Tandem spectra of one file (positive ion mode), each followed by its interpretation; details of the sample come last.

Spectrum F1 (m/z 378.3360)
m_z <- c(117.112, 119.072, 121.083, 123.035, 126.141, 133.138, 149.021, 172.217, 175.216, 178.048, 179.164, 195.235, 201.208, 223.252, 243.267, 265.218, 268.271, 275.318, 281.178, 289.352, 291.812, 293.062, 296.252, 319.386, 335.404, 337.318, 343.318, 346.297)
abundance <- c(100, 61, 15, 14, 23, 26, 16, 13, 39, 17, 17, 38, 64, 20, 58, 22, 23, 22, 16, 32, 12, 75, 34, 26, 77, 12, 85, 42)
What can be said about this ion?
Composition C22H45NNaO2+; not identified further. Another ion of the same compound would help confirm this. Some main peaks are unassigned, so the spectrum may be mixed. tR 10.0 min.

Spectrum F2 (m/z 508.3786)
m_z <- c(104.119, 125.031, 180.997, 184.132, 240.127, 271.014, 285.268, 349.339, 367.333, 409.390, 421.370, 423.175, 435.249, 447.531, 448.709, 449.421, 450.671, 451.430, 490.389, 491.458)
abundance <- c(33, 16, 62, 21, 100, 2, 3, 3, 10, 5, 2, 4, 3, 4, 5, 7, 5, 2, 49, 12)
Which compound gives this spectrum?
Ion formula probably C26H55NO6P+. A better scan would help confirm this. Some main peaks are unassigned, so the spectrum may be mixed. tR 9.9 min.

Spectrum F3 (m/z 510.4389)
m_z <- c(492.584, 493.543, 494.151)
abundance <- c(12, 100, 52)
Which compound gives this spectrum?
Composition C27H60NO7+; not identified further. A better scan would help confirm this. Some main peaks are unassigned, so the spectrum may be mixed. tR 10.0 min.

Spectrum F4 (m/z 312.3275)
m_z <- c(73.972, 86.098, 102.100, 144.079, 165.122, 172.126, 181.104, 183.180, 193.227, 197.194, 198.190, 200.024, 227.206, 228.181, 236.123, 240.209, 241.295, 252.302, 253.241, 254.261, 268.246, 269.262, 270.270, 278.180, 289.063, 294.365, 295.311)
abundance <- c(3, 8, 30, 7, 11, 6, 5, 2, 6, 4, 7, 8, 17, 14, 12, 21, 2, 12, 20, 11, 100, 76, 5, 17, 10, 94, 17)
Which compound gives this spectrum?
Ion formula probably C20H42NO+. A better scan would help confirm this. Some main peaks are unassigned, so the spectrum may be mixed. tR 10.1 min.

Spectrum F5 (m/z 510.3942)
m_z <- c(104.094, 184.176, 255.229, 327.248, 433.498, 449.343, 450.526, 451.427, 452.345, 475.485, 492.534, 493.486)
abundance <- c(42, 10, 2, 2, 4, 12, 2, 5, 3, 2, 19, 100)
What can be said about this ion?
Ion formula probably C26H57NO6P+. A better scan would help confirm this. Some main peaks are unassigned, so the spectrum may be mixed. tR 10.2 min.

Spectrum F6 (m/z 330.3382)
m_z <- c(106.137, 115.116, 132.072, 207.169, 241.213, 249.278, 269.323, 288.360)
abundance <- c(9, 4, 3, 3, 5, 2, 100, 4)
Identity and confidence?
Ion formula probably C20H44NO2+. Some main peaks are unassigned, so the spectrum may be mixed. tR 10.1 min.

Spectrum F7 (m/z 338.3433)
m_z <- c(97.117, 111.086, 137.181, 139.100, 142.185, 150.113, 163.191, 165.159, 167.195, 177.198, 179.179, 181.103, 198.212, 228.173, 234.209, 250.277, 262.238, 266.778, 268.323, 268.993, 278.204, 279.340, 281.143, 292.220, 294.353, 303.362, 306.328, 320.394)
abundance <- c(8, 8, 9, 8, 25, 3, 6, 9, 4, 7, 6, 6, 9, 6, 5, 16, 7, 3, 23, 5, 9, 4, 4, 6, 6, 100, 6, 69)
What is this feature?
Ion formula probably C22H44NO+. A better scan would help confirm this. Some main peaks are unassigned, so the spectrum may be mixed. tR 10.3 min.

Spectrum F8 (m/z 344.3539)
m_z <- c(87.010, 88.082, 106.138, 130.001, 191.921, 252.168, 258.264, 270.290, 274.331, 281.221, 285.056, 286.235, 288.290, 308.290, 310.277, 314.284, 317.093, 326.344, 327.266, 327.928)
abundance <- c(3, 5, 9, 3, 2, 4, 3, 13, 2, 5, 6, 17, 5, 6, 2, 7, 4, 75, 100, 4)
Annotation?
Ion formula probably C21H46NO2+. Some main peaks are unassigned, so the spectrum may be mixed. tR 10.3 min.

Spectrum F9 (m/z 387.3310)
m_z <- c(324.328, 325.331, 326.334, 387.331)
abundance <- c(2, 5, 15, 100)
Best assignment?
Ion formula probably C22H44NO4+. What was isolated is the M+1 isotope of that ion. tR 10.0 min.

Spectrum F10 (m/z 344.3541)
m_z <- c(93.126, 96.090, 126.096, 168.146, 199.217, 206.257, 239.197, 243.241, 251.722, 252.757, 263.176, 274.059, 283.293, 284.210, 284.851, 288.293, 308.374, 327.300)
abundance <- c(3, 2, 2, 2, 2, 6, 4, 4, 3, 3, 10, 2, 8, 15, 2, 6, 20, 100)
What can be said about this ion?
Ion formula probably C21H46NO2+. A better scan would help confirm this. Some main peaks are unassigned, so the spectrum may be mixed. tR 10.1 min.

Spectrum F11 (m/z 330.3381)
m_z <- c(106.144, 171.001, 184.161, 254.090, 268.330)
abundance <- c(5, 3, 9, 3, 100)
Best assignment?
Composition C20H44NO2+; not identified further. Some main peaks are unassigned, so the spectrum may be mixed. tR 10.3 min.

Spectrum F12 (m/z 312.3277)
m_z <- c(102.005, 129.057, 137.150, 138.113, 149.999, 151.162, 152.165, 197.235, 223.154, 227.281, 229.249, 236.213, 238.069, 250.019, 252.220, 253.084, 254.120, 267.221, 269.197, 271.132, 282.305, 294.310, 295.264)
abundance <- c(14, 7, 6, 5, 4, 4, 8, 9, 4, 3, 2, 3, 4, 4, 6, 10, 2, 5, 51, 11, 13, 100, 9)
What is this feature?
Ion formula probably C20H42NO+. A better scan would help confirm this. Some main peaks are unassigned, so the spectrum may be mixed. tR 9.9 min.

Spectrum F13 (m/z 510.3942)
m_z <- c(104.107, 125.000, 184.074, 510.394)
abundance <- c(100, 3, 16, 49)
assignment <- c("C5H14NO+", NA, "C5H15NO4P+", "precursor")
What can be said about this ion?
Likely the lipid LPC O-18:0 (C26H56NO6P, [M+H]+). Estimated probability 0.75. tR 10.2 min.

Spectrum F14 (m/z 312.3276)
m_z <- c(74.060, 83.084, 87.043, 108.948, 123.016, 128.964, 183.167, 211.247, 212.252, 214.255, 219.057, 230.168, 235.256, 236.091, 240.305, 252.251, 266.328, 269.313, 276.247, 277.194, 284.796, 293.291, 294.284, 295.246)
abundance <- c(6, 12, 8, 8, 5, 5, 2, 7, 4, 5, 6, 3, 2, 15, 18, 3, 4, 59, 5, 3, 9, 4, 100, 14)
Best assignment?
Ion formula probably C20H42NO+. A better scan would help confirm this. Some main peaks are unassigned, so the spectrum may be mixed. tR 10.2 min.

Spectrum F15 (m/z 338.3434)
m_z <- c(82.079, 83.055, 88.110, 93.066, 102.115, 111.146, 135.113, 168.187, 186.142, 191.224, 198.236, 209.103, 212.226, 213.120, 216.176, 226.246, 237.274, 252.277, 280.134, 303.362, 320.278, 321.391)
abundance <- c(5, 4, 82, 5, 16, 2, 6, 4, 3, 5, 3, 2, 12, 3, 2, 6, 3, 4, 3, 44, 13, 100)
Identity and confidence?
Ion formula probably C22H44NO+. A better scan would help confirm this. Some main peaks are unassigned, so the spectrum may be mixed. tR 9.9 min.

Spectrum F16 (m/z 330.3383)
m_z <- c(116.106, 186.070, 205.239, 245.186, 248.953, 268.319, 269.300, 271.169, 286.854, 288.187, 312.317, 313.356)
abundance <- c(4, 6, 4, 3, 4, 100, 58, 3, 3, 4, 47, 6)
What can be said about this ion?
Ion formula probably C20H44NO2+. A better scan would help confirm this. Some main peaks are unassigned, so the spectrum may be mixed. tR 10.0 min.

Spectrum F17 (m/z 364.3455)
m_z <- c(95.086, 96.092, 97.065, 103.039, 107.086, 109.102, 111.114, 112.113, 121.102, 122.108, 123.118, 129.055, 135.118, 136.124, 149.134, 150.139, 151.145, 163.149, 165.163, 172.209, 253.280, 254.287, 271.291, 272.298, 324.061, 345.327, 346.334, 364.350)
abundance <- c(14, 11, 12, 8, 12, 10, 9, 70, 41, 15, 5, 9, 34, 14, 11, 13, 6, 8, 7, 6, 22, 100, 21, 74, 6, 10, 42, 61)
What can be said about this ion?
Small ions: 163.149 C12H19+, 149.134 C11H17+, 135.118 C10H15+, 121.102 C9H13+, 112.113 C7H14N+, 109.102 C8H13+, 107.086 C8H11+, 103.039 C4H7O3+, 97.065 C6H9O+, 95.086 C7H11+. No confident formula. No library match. tR 10.0 min.

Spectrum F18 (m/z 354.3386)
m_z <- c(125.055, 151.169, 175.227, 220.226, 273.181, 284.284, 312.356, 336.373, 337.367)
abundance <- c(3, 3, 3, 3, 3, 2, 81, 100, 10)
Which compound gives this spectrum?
Ion formula probably C22H44NO2+. A better scan would help confirm this. Some main peaks are unassigned, so the spectrum may be mixed. tR 10.2 min.

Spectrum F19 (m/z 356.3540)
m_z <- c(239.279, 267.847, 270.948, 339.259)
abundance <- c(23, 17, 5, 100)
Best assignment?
Composition C22H46NO2+; not identified further. Some main peaks are unassigned, so the spectrum may be mixed. tR 10.0 min.

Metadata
Species: Homo sapiens
MS platform: LTQ Orbitrap Velos
Preparation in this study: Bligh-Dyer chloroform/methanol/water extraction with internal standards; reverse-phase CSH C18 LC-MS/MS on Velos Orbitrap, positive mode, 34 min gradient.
Time: 48 h
Treatment: viral protein orf9b plasmid
Material: cells
Strain: HEK293T
Data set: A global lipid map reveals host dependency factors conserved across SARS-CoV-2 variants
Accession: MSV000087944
